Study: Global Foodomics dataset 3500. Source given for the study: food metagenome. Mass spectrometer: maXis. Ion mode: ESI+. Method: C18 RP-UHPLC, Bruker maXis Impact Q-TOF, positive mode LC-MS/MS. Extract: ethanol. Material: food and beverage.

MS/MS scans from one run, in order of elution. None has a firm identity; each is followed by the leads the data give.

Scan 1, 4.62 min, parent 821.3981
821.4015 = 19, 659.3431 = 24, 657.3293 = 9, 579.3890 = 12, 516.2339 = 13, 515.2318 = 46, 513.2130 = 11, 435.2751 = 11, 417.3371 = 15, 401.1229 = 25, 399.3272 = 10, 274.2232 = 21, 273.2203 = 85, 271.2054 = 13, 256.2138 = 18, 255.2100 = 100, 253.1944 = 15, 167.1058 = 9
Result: Ion C39H65O16S+, likely [M+H]+ of C39H64O16S; structure open.
Peaks:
167.1058 = C10H15O2+
253.1944 = C19H25+
255.2100 = C19H27+
271.2054 = C19H27O+
273.2203 = C19H29O+
399.3272 = C24H47O2S+
659.3431 = C33H55O11S+
821.4015 = C39H65O16S+ precursor

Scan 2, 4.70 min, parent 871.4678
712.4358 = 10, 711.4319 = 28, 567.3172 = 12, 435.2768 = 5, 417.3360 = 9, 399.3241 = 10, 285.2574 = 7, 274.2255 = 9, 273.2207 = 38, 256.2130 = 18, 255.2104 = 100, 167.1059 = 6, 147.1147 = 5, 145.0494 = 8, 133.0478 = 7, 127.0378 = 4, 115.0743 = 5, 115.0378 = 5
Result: Ion C44H71O17+, likely [M+H]+ of C44H70O17; structure open.
Peaks:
115.0378 = C5H7O3+
115.0743 = C6H11O2+
127.0378 = C6H7O3+
133.0478 = C5H9O4+
145.0494 = C6H9O4+
167.1059 = C10H15O2+
255.2104 = C19H27+
273.2207 = C19H29O+
285.2574 = C21H33+
399.3241 = C27H43O2+
417.3360 = C27H45O3+
567.3172 = C30H47O10+
711.4319 = C38H63O12+

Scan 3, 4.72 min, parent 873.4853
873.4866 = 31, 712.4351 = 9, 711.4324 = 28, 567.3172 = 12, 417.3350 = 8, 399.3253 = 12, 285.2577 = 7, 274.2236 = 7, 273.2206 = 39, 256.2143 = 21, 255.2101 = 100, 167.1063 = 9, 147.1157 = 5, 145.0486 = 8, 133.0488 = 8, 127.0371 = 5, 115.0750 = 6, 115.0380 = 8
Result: Ion C44H73O17+, likely [M+H]+ of C44H72O17; structure open.
Possible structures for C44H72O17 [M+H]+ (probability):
11% CC1=C(CCC(C)COC2OC(CO)C(O)C(O)C2O)OC2CC3C4CCC5CC(OC6OC(COC7OCC(O)C(O)C7O)C(O)C(O)C6O)CCC5(C)C4CCC3(C)C12
5% CC1CCC2(OC1)OC1CC3C4CCC5CC(OC6OC(COC7OCC(O)C(O)C7O)C(OC7OC(CO)C(O)C(O)C7O)C(O)C6O)CCC5(C)C4CCC3(C)C1C2C
3% Capsicoside C2, CC1CCC2(OC1)OC1CC3C4CCC5CC(OC6OC(CO)C(OC7OC(CO)C(O)C(OC8OCC(O)C(O)C8O)C7O)C(O)C6O)CCC5(C)C4CCC3(C)C1C2C
3% CC1CCC2(OC1)OC1CC3C4CCC5CC(OC6OC(CO)C(O)C(OC7OCC(O)C(O)C7O)C6OC6OC(CO)C(O)C(O)C6O)CCC5(C)C4CCC3(C)C1C2C
78% none of these
Peaks:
115.0380 = C5H7O3+
115.0750 = C6H11O2+
133.0488 = C5H9O4+
145.0486 = C6H9O4+
147.1157 = C11H15+
167.1063 = C10H15O2+
255.2101 = C19H27+
273.2206 = C19H29O+
285.2577 = C21H33+
399.3253 = C27H43O2+
417.3350 = C27H45O3+
567.3172 = C30H47O10+
711.4324 = C38H63O12+
873.4866 = C44H73O17+ precursor

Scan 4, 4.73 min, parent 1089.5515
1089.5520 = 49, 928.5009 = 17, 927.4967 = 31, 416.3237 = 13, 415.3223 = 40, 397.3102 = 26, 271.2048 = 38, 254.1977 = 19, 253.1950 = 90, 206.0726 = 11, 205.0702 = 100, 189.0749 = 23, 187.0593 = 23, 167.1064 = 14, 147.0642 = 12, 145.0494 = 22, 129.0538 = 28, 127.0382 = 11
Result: Tentatively CC(=O)OCC1OC(OC2C(O)C(CO)OC(OC3CCC4(C)C(=CCC5C4CCC4(C)C5CC5OC(O)(CCC(C)COC6OC(C)C(O)C(O)C6O)C(C)C54)C3)C2O)C(O)C(OC2OC(CO)C(O)C(O)C2O)C1O or a related isomer (C53H86O24, [M+H-H2O]+). Class: Steroids and steroid derivatives.
Peaks:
127.0382 = C6H7O3+
129.0538 = C6H9O3+
145.0494 = C6H9O4+
147.0642 = C6H11O4+
167.1064 = C10H15O2+
187.0593 = C8H11O5+
189.0749 = C8H13O5+
205.0702 = C8H13O6+
253.1950 = C19H25+
271.2048 = C19H27O+
397.3102 = C27H41O2+
1089.5520 = C53H85O23+ precursor

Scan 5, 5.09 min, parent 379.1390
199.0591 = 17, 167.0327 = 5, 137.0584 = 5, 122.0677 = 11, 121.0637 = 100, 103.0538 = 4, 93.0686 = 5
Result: Ion C19H23O8+, likely [M+H]+ of C19H22O8; structure open.
Peaks:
93.0686 = C7H9+
103.0538 = C8H7+
121.0637 = C8H9O+
137.0584 = C8H9O2+
167.0327 = C8H7O4+
199.0591 = C9H11O5+

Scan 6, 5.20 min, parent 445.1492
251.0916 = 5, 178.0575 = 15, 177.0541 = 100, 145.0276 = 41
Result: Tentatively Diferuloyl glycerol, COc1cc(C=CC(=O)OCC(O)COC(=O)C=Cc2ccc(O)c(OC)c2)ccc1O (C23H24O9, [M+H]+). Class: Cinnamic acids and derivatives.
Possible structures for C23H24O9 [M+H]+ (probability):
61% Diferuloyl glycerol, COc1cc(C=CC(=O)OCC(O)COC(=O)C=Cc2ccc(O)c(OC)c2)ccc1O
26% 1,2-diferuloyl-glycerol, COc1cc(C=CC(=O)OCC(CO)OC(=O)C=Cc2ccc(O)c(OC)c2)ccc1O
13% none of these
Peaks:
145.0276 = C9H5O2+
177.0541 = C10H9O3+
251.0916 = C13H15O5+

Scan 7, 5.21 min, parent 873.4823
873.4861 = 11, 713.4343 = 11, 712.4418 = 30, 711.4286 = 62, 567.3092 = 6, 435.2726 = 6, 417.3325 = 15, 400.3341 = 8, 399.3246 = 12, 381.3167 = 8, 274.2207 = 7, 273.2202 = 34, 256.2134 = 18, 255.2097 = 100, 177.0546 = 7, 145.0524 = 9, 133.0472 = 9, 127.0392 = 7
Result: Ion C44H73O17+, likely [M+H]+ of C44H72O17; structure open.
Possible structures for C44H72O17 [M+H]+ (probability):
11% CC1=C(CCC(C)COC2OC(CO)C(O)C(O)C2O)OC2CC3C4CCC5CC(OC6OC(COC7OCC(O)C(O)C7O)C(O)C(O)C6O)CCC5(C)C4CCC3(C)C12
5% CC1CCC2(OC1)OC1CC3C4CCC5CC(OC6OC(COC7OCC(O)C(O)C7O)C(OC7OC(CO)C(O)C(O)C7O)C(O)C6O)CCC5(C)C4CCC3(C)C1C2C
3% Capsicoside C2, CC1CCC2(OC1)OC1CC3C4CCC5CC(OC6OC(CO)C(OC7OC(CO)C(O)C(OC8OCC(O)C(O)C8O)C7O)C(O)C6O)CCC5(C)C4CCC3(C)C1C2C
3% CC1CCC2(OC1)OC1CC3C4CCC5CC(OC6OC(CO)C(O)C(OC7OCC(O)C(O)C7O)C6OC6OC(CO)C(O)C(O)C6O)CCC5(C)C4CCC3(C)C1C2C
78% none of these
Peaks:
127.0392 = C6H7O3+
177.0546 = C10H9O3+
255.2097 = C19H27+
273.2202 = C19H29O+
399.3246 = C27H43O2+
417.3325 = C27H45O3+
435.2726 = C25H39O6+
711.4286 = C38H63O12+
873.4861 = C44H73O17+ precursor

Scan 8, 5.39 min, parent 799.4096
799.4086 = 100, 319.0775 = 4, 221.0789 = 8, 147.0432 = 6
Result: Ion C38H64NaO16+, likely [M+Na]+ of C38H64O16; structure open. This ion alone may not settle the call.
Peaks:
147.0432 = C9H7O2+
799.4086 = C38H64NaO16+ precursor

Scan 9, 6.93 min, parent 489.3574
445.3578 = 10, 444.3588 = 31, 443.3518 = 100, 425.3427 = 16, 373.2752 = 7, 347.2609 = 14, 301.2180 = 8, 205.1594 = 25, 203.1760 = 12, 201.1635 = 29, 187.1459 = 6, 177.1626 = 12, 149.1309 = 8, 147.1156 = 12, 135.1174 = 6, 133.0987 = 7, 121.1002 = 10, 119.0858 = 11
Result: Tentatively Asiatic Acid, CC1CCC2(C(=O)O)CCC3(C)C(=CCC4C5(C)CC(O)C(O)C(C)(CO)C5CCC43C)C2C1C or a related isomer (C30H48O5, [M+H]+). Class: Prenol lipids.
Possible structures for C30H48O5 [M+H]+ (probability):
18% Asiatic Acid, CC1CCC2(C(=O)O)CCC3(C)C(=CCC4C5(C)CC(O)C(O)C(C)(CO)C5CCC43C)C2C1C
18% bayogenin, CC1(C)CCC2(C(=O)O)CCC3(C)C(=CCC4C5(C)CC(O)C(O)C(C)(CO)C5CCC43C)C2C1
17% euscaphic acid, CC1CCC2(C(=O)O)CCC3(C)C(=CCC4C5(C)CC(O)C(O)C(C)(C)C5CCC43C)C2C1(C)O
4% CC1C(O)CC2(C(=O)O)CCC3(C)C(=CCC4C5(C)CC(O)C(O)C(C)(C)C5CCC43C)C2C1C
43% none of these
Peaks:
119.0858 = C9H11+
121.1002 = C9H13+
147.1156 = C11H15+
149.1309 = C11H17+
177.1626 = C13H21+
187.1459 = C14H19+
201.1635 = C15H21+
443.3518 = C29H47O3+ (CH2O2 lost)
444.3588 = C29H48O3+•

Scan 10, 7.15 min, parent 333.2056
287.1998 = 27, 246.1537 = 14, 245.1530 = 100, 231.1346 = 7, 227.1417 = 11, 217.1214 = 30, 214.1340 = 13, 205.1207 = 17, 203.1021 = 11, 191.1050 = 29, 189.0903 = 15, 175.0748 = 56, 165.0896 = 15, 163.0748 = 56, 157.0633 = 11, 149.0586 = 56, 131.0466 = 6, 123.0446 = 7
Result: Tentatively Carnosic acid, CC(C)c1cc2c(c(O)c1O)C1(C(=O)O)CCCC(C)(C)C1CC2 (C20H28O4, [M+H]+). Class: Prenol lipids.
Possible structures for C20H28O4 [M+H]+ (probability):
52% Carnosic acid, CC(C)c1cc2c(c(O)c1O)C1(C(=O)O)CCCC(C)(C)C1CC2
9% CC(C)c1cc(O)c2c(c1O)CCC1C(C)(C)CCCC21C(=O)O
9% CC(C)c1cc2c(c(O)c1O)C1(OC=O)CCCC(C)(C)C1CC2
30% none of these
Peaks:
123.0446 = C7H7O2+
149.0586 = C9H9O2+
157.0633 = C11H9O+
163.0748 = C10H11O2+
165.0896 = C10H13O2+
175.0748 = C11H11O2+
189.0903 = C12H13O2+
191.1050 = C12H15O2+
205.1207 = C13H17O2+
214.1340 = C15H18O+•
217.1214 = C14H17O2+
227.1417 = C16H19O+
245.1530 = C16H21O2+ (C4H8O2 lost)
287.1998 = C19H27O2+ (CH2O2 lost)

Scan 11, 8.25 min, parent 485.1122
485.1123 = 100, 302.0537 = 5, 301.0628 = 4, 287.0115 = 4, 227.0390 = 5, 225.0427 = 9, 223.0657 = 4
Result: Reads as siloxane background ion.

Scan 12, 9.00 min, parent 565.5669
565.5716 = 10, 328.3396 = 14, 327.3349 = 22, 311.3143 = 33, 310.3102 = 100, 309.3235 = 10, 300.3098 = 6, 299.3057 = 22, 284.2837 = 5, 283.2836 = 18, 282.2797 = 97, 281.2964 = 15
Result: Tentatively N-[2-(hexadecanoylamino)ethyl]octadecanamide, CCCCCCCCCCCCCCCCCC(=O)NCCNC(=O)CCCCCCCCCCCCCCC or a related isomer (C36H72N2O2, [M+H]+). Class: Fatty Acyls.
Possible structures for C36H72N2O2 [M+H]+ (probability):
43% N-[2-(hexadecanoylamino)ethyl]octadecanamide, CCCCCCCCCCCCCCCCCC(=O)NCCNC(=O)CCCCCCCCCCCCCCC
57% none of these
Peaks:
282.2797 = C18H36NO+
299.3057 = C18H39N2O+
309.3235 = C20H41N2+
310.3102 = C20H40NO+
327.3349 = C20H43N2O+
